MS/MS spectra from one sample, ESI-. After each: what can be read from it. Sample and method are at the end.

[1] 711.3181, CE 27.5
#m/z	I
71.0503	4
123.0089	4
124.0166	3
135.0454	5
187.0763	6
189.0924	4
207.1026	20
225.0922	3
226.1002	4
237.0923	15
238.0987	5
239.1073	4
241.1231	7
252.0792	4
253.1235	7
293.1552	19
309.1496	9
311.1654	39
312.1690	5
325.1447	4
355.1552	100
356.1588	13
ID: Main product ions: 355.1552 C21H23O5-, 311.1654 C20H23O3-, 293.1552 C20H21O2-, 207.1026 C12H15O3-. Tentative composition C42H47O10-. Estimated probability 0.52.

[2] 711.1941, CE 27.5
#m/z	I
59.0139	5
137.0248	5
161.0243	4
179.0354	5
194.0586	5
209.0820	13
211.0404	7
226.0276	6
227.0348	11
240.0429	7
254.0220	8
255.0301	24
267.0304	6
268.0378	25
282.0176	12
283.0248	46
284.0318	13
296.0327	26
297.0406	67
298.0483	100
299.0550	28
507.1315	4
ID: C35H35O16-; most likely C35H36O16 as [M-H]-. No structure assigned. Estimated probability 0.72.

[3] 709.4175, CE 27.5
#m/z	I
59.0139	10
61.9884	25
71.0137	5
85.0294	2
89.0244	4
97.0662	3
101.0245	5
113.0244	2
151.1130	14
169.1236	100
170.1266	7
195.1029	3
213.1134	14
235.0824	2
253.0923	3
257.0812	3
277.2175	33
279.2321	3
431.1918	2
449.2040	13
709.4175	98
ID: By mass alone: 169.1236 C10H17O2-, 151.1130 C10H15O-, 101.0245 C4H5O3-, 71.0137 C3H3O2-, 59.0139 C2H3O2-.

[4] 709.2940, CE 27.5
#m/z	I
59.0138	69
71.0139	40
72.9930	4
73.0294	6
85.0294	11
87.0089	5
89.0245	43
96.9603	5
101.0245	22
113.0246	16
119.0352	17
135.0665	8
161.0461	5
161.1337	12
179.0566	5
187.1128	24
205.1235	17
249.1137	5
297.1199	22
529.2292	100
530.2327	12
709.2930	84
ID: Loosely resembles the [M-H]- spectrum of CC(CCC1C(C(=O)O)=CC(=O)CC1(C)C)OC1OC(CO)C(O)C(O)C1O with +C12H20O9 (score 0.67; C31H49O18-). Tentative formulas, best first: C31H49O18- 0.72; C32H45N4O14- 0.09. If C31H49O18-: fragment formulas: 529.2292 C25H37O12-, 59.0138 C2H3O2-.

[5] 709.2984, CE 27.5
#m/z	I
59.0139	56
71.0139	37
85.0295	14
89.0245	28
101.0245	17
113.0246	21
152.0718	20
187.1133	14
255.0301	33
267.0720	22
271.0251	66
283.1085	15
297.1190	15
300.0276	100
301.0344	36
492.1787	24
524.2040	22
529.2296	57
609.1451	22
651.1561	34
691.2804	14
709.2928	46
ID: By mass alone: 152.0718 C8H10NO2-, 113.0246 C5H5O3-, 89.0245 C3H5O3-, 71.0139 C3H3O2-, 59.0139 C2H3O2-.

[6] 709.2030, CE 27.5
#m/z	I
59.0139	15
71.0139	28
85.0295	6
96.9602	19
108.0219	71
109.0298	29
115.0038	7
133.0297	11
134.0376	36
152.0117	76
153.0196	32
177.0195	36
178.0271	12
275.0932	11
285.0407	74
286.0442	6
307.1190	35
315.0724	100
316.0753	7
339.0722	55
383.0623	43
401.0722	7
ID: Tentative formulas, best first: C25H41O23- 0.24. By mass alone: 115.0038 C4H3O4-, 109.0298 C6H5O2-, 85.0295 C4H5O2-, 71.0139 C3H3O2-, 59.0139 C2H3O2-.

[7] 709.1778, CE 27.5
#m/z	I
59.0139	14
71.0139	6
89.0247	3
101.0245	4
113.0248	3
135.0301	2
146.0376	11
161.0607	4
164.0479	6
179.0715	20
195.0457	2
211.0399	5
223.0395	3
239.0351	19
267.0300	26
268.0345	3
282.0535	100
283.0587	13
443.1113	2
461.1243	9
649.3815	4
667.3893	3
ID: Tentative composition C35H33O16-. Estimated probability 0.59.

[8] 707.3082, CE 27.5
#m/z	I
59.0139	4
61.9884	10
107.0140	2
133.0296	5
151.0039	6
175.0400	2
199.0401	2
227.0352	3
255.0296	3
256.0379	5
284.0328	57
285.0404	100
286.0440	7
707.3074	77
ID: Main product ions: 285.0404 C15H9O6-, 133.0296 C8H5O2-, 59.0139 C2H3O2-. Tentative composition C39H47O12-. Estimated probability 0.85.

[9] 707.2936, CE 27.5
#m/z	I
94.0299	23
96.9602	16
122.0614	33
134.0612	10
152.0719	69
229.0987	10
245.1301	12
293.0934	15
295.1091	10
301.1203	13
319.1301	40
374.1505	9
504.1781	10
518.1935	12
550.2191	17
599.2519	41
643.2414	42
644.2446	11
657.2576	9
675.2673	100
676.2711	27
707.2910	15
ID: Main product ions: 675.2673 C35H39N4O10-, 643.2414 C34H35N4O9-, 319.1301 C16H19N2O5-, 152.0719 C8H10NO2-. C36H43N4O11-; most likely C36H44N4O11 as [M-H]-. No structure assigned. Estimated probability 0.76.

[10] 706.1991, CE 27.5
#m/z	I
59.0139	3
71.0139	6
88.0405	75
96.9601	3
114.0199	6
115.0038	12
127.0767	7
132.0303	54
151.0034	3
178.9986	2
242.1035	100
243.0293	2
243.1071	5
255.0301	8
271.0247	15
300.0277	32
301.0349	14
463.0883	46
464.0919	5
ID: By mass alone: 127.0767 C7H11O2-, 115.0038 C4H3O4-, 114.0199 C4H4NO3-, 88.0405 C3H6NO2-, 71.0139 C3H3O2-.

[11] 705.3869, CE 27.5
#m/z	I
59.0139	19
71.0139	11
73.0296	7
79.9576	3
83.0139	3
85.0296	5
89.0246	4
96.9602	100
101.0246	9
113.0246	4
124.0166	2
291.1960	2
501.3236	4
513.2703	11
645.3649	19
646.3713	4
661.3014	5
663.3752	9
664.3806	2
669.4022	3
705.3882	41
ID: Mass differences fit C2H4O2 to 645.3649. By mass alone: 101.0246 C4H5O3-, 73.0296 C3H5O2-, 71.0139 C3H3O2-, 59.0139 C2H3O2-.

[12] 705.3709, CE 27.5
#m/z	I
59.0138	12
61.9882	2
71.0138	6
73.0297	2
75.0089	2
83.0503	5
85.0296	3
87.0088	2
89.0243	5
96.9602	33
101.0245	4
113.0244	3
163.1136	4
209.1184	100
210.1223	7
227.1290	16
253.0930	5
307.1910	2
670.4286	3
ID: Fragment formulas: 227.1290 C12H19O4-, 209.1184 C12H17O3-, 71.0138 C3H3O2-, 59.0138 C2H3O2-. Tentative composition C34H57O15-. Estimated probability 0.51.

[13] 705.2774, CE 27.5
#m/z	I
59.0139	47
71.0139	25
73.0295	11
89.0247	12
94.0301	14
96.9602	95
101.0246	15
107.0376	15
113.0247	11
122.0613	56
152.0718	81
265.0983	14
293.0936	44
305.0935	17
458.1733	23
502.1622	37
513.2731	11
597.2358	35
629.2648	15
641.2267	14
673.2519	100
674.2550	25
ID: Mass differences fit CH4O to 673.2519. By mass alone: 152.0718 C8H10NO2-, 122.0613 C7H8NO-, 101.0246 C4H5O3-, 71.0139 C3H3O2-, 59.0139 C2H3O2-.

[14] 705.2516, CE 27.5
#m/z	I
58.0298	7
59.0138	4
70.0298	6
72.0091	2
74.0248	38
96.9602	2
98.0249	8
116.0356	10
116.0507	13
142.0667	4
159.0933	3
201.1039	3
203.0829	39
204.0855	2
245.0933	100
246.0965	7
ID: Tentative formulas, best first: C33H41N2O15- 0.26. By mass alone: 116.0507 C8H6N-, 116.0356 C4H6NO3-, 98.0249 C4H4NO2-, 74.0248 C2H4NO2-, 58.0298 C2H4NO-.

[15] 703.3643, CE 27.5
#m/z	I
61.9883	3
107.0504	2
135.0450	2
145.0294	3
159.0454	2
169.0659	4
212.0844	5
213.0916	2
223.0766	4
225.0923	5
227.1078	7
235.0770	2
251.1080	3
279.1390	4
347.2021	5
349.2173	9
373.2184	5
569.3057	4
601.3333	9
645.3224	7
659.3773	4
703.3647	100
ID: By mass alone: 107.0504 C7H7O-.

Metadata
Study organism: Amorpha fruticosa
Instrument: Q Exactive
Study: Reference metabolome of Amorpha fruticosa, several tissues, redundant spectra removed
